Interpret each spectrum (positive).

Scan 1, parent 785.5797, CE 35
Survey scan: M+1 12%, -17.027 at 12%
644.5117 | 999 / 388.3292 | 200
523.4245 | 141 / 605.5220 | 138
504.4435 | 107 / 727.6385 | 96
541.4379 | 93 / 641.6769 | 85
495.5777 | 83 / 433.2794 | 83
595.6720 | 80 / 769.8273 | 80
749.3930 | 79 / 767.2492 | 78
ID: Best ion formula, uncertain: C43H82N2O8P+. tR 88.4 min.

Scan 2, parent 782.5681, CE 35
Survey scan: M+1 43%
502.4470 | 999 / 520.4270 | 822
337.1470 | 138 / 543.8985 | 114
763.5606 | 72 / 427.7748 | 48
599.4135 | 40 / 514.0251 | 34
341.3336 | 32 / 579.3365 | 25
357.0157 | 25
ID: Tentatively the lipid PC 36:4 (C44H80NO8P, [M+H]+). tR 89.3 min.
Peak assignments: 502.4470 = C29H60NO5+

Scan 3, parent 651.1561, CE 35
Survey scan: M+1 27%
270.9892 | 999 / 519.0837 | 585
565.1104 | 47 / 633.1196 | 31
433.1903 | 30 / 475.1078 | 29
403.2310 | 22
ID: Ranked ion formulas (unconfirmed): C21H37N2O17P2+ (97% of fragment height). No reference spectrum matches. tR 88.7 min.

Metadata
Listed for the study as a whole: Petroselinum crispum, blank sample
Instrument: LTQ-FT (Thermo Fisher Scientific)
Run details: organism: Petroselinum crispum; treatment: greenhouse grown, 34S labeled; tissue: shoot; cultivar: Paramount
Data set: LC-MS analysis of parsley
Repository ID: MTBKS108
